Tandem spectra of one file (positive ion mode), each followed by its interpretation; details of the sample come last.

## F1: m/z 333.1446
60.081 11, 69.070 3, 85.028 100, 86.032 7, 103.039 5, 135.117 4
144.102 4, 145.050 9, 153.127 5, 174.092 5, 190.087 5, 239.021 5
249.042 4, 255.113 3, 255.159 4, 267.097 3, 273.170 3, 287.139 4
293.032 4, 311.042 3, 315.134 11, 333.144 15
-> C17H21N2O5+; most likely C17H20N2O5 as [M+H]+. No structure assigned. This scan alone may not settle the call. Confidence 0.71. RT 3.4 min.
Peaks: 60.081 = C3H10N+; 85.028 = C4H5O2+; 103.039 = C4H7O3+; 145.050 = C6H9O4+; 153.127 = C10H17O+; 174.092 = C11H12NO+; 190.087 = C11H12NO2+; 315.134 = C17H19N2O4+ (H2O lost); 333.144 = precursor

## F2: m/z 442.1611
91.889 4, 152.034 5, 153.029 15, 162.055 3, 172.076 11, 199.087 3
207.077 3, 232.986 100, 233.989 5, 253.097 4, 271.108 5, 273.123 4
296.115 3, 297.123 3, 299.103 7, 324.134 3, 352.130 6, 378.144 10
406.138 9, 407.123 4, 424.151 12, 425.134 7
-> Neutral losses: H2O to 424.151. Ranked ion formulas (unconfirmed): C19H30ClNNaO7+ (77% of fragment height). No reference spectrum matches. RT 3.6 min.

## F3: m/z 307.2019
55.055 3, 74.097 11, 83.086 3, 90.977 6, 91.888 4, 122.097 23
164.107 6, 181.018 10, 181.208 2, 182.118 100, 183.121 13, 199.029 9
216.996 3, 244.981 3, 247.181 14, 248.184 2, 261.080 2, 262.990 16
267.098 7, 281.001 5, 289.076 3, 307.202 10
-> C17H27N2O3+; most likely C17H26N2O3 as [M+H]+. No structure assigned. This scan alone may not settle the call. Confidence 0.75. RT 3.6 min.
Peaks: 74.097 = C4H12N+; 122.097 = C8H12N+; 164.107 = C10H14NO+; 182.118 = C10H16NO2+; 247.181 = C15H23N2O+ (C2H4O2 lost); 307.202 = precursor

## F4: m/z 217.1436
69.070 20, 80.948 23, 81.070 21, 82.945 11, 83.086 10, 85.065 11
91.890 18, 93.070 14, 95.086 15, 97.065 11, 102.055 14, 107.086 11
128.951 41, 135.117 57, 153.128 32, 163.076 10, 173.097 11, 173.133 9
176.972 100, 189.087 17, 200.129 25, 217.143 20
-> Best ion formula, uncertain: C11H21O4+. Some main peaks are unassigned, so the spectrum may be mixed. RT 3.7 min.

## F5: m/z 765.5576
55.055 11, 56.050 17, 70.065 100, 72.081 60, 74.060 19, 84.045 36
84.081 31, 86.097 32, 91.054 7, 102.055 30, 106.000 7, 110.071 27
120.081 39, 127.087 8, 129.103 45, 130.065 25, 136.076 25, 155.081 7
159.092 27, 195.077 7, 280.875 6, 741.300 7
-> Fragments with one fitting formula: 159.092 C10H11N2+, 155.081 C7H11N2O2+, 136.076 C8H10NO+, 130.065 C9H8N+, 129.103 C6H13N2O+, 127.087 C6H11N2O+, 120.081 C8H10N+, 110.071 C5H8N3+, 102.055 C4H8NO2+, 91.054 C7H7+, 86.097 C5H12N+, 84.081 C5H10N+, 84.045 C4H6NO+, 74.060 C3H8NO+, 72.081 C4H10N+, 70.065 C4H8N+, 56.050 C3H6N+, 55.055 C4H7+. Often a marker: 159.092 (tryptophan immonium), 136.076 (tyrosine immonium), 130.065 (indole methylene); isomers are possible. No formula scored well. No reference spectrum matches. RT 3.7 min.

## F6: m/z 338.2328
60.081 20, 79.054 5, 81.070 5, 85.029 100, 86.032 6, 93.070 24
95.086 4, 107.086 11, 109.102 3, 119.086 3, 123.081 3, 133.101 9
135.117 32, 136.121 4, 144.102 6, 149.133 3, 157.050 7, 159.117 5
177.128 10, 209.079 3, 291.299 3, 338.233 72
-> C19H32NO4+; most likely C19H31NO4 as [M+H]+. No structure assigned. Confidence 0.79. RT 3.8 min.
Peaks: 60.081 = C3H10N+; 79.054 = C6H7+; 81.070 = C6H9+; 85.029 = C4H5O2+; 93.070 = C7H9+; 107.086 = C8H11+; 133.101 = C10H13+; 135.117 = C10H15+; 144.102 = C7H14NO2+; 157.050 = C7H9O4+; 159.117 = C12H15+; 177.128 = C12H17O+; 338.233 = precursor

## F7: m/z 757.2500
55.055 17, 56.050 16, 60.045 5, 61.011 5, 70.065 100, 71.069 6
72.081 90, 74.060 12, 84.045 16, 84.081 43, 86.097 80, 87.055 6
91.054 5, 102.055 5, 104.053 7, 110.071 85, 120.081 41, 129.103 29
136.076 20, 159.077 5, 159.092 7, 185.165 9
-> Fragments with one fitting formula: 159.092 C10H11N2+, 136.076 C8H10NO+, 129.103 C6H13N2O+, 120.081 C8H10N+, 110.071 C5H8N3+, 102.055 C4H8NO2+, 87.055 C3H7N2O+, 86.097 C5H12N+, 84.081 C5H10N+, 84.045 C4H6NO+, 74.060 C3H8NO+, 72.081 C4H10N+, 70.065 C4H8N+, 60.045 C2H6NO+, 56.050 C3H6N+, 55.055 C4H7+. Often a marker: 136.076 (tyrosine immonium), 120.081 (phenylalanine immonium), 110.071 (histidine immonium); isomers are possible. No formula scored well. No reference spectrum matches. RT 3.9 min.

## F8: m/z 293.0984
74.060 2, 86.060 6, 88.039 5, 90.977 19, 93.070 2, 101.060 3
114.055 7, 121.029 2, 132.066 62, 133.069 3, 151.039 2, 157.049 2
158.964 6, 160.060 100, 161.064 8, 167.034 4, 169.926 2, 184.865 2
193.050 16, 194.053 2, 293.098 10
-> C10H17N2O8+; most likely C10H16N2O8 as [M+H]+. No structure assigned. Confidence 0.72. RT 3.9 min.
Peaks: 86.060 = C4H8NO+; 88.039 = C3H6NO2+; 114.055 = C5H8NO2+; 132.066 = C5H10NO3+; 160.060 = C6H10NO4+; 293.098 = precursor

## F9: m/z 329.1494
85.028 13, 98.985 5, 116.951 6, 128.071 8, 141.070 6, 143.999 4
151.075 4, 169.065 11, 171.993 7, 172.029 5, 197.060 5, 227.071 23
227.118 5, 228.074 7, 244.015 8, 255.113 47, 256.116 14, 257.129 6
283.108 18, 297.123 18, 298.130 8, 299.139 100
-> Best ion formula, uncertain: C18H21N2O4+. Confidence 0.59. RT 3.9 min.
Peaks: 85.028 = C4H5O2+; 128.071 = C6H10NO2+; 141.070 = C11H9+; 169.065 = C12H9O+; 197.060 = C13H9O2+; 227.071 = C14H11O3+; 227.118 = C14H15N2O+; 255.113 = C15H15N2O2+ (C3H6O2 lost); 257.129 = C15H17N2O2+ (C3H4O2 lost); 283.108 = C16H15N2O3+ (C2H6O lost); 297.123 = C17H17N2O3+ (CH4O lost); 299.139 = C17H19N2O3+ (CH2O lost)

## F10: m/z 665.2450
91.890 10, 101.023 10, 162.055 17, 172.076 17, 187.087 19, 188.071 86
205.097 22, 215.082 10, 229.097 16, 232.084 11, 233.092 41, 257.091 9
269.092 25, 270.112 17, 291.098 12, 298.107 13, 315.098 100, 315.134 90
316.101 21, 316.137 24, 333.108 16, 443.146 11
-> Fragments with one fitting formula: 101.023 C4H5O3+. No formula scored well. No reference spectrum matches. RT 4.1 min.

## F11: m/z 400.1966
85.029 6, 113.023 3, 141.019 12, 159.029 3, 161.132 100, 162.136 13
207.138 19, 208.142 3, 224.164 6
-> Likely CC(C)Cc1ccc(C(C)C(=O)OC2OC(C(=O)O)C(O)C(O)C2O)cc1 or a close isomer (C19H26O8, [M+NH4]+). Likely class: Organooxygen compounds. Confidence 0.71. RT 4.1 min.
Chance of each structure for C19H26O8 [M+NH4]+: CC(C)Cc1ccc(C(C)C(=O)OC2OC(C(=O)O)C(O)C(O)C2O)cc1 0.71; something else 0.29
Peaks: 85.029 = C4H5O2+; 141.019 = C6H5O4+; 161.132 = C12H17+; 207.138 = C13H19O2+; 224.164 = C13H22NO2+

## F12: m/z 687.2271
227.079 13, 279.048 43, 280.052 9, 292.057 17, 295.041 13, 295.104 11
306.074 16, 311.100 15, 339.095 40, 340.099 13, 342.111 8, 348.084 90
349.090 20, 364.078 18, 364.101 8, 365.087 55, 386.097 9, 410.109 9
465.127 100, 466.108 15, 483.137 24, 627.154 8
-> No formula scored well. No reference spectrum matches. RT 4.1 min.

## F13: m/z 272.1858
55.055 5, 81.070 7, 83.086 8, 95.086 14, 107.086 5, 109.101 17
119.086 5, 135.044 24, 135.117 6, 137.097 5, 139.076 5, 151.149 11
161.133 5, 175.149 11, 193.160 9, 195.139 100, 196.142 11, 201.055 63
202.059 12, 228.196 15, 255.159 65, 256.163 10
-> C14H26NO4+; most likely C14H22O4 as [M+NH4]+. No structure assigned. Confidence 0.77. RT 4.2 min.
Peaks: 55.055 = C4H7+; 81.070 = C6H9+; 83.086 = C6H11+; 95.086 = C7H11+; 107.086 = C8H11+; 109.101 = C8H13+; 119.086 = C9H11+; 135.044 = C8H7O2+; 135.117 = C10H15+; 137.097 = C9H13O+; 139.076 = C8H11O2+; 151.149 = C11H19+; 161.133 = C12H17+; 175.149 = C13H19+ (CH7NO4 lost); 193.160 = C13H21O+ (CH5NO3 lost); 195.139 = C12H19O2+ (C2H7NO2 lost); 228.196 = C13H26NO2+ (CO2 lost); 255.159 = C14H23O4+ (NH3 lost)

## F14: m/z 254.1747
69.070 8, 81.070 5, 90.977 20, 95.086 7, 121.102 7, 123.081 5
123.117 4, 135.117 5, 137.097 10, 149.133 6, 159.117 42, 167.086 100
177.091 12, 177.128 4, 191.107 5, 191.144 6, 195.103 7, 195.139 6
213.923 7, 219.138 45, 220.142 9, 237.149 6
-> C14H24NO3+; most likely C14H20O3 as [M+NH4]+. No structure assigned. Some main peaks are unassigned, so the spectrum may be mixed. RT 4.3 min.

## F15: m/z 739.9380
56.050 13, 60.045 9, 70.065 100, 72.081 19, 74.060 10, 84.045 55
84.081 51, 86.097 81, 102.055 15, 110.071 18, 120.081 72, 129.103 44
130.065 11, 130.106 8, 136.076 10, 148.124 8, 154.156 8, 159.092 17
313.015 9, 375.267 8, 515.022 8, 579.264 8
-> Fragments with one fitting formula: 159.092 C10H11N2+, 136.076 C8H10NO+, 130.065 C9H8N+, 129.103 C6H13N2O+, 120.081 C8H10N+, 110.071 C5H8N3+, 102.055 C4H8NO2+, 86.097 C5H12N+, 84.081 C5H10N+, 84.045 C4H6NO+, 74.060 C3H8NO+, 72.081 C4H10N+, 70.065 C4H8N+, 60.045 C2H6NO+, 56.050 C3H6N+. Often a marker: 159.092 (tryptophan immonium), 120.081 (phenylalanine immonium), 110.071 (histidine immonium); isomers are possible. No formula scored well. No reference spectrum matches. RT 4.3 min.

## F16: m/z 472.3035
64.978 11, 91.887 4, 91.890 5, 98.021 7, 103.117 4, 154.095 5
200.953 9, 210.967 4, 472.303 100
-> Ion formula C26H43NNaO5+; adduct and structure open. This scan alone may not settle the call. RT 4.4 min.

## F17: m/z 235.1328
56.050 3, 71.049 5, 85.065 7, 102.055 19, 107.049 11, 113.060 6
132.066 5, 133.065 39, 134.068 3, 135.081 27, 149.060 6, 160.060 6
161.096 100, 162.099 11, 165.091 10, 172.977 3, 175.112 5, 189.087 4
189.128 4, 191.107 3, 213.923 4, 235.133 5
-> C14H19O3+; most likely C14H18O3 as [M+H]+. No structure assigned. Confidence 0.76. RT 4.4 min.
Peaks: 71.049 = C4H7O+; 85.065 = C5H9O+; 107.049 = C7H7O+; 113.060 = C6H9O2+; 133.065 = C9H9O+; 135.081 = C9H11O+; 149.060 = C9H9O2+ (C5H10O lost); 161.096 = C11H13O+ (C3H6O2 lost); 165.091 = C10H13O2+ (C4H6O lost); 175.112 = C12H15O+ (C2H4O2 lost); 189.128 = C13H17O+ (CH2O2 lost); 235.133 = precursor

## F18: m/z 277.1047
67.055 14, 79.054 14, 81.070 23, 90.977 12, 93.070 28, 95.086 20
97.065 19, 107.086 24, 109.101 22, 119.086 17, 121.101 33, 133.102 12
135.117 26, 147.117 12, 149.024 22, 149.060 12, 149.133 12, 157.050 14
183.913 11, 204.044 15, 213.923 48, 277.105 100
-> Ion formula C13H18NaO5+; adduct and structure open. This ion alone may not settle the call. Confidence 0.91. RT 4.5 min.
Peaks: 67.055 = C5H7+; 79.054 = C6H7+; 81.070 = C6H9+; 93.070 = C7H9+; 95.086 = C7H11+; 97.065 = C6H9O+; 107.086 = C8H11+; 109.101 = C8H13+; 119.086 = C9H11+; 121.101 = C9H13+; 133.102 = C10H13+; 135.117 = C10H15+; 147.117 = C11H15+; 149.024 = C8H5O3+; 149.060 = C9H9O2+; 149.133 = C11H17+; 157.050 = C7H9O4+; 277.105 = precursor

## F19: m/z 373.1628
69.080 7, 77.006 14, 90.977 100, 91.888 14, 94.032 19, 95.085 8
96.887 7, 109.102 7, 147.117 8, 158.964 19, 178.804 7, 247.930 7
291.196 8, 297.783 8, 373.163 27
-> Ion formula C19H26NaO6+; adduct and structure open. This ion alone may not settle the call. Some main peaks are unassigned, so the spectrum may be mixed. RT 4.7 min.

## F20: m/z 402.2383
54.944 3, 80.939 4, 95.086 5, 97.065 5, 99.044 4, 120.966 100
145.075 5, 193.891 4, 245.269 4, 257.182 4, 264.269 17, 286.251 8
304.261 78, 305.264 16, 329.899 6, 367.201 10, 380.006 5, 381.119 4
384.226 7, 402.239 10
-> Ion formula C18H38NNaO5P+; adduct and structure open. RT 4.7 min.

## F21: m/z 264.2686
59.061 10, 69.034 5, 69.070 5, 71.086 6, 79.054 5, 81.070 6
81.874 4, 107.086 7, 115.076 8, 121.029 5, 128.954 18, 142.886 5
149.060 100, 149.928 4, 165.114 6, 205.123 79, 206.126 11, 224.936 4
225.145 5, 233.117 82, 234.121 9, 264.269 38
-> Ion formula C18H34N+; adduct and structure open. This scan alone may not settle the call. Some main peaks are unassigned, so the spectrum may be mixed. RT 4.7 min.

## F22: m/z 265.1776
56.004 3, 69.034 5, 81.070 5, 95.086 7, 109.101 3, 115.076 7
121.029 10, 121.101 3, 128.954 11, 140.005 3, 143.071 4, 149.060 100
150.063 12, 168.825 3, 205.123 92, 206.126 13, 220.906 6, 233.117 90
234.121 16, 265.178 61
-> Ion formula C14H26NaO3+; adduct and structure open. This ion alone may not settle the call. Some main peaks are unassigned, so the spectrum may be mixed. RT 4.7 min.

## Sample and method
Organism or sample type: Homo sapiens
Instrument: Q Exactive
Study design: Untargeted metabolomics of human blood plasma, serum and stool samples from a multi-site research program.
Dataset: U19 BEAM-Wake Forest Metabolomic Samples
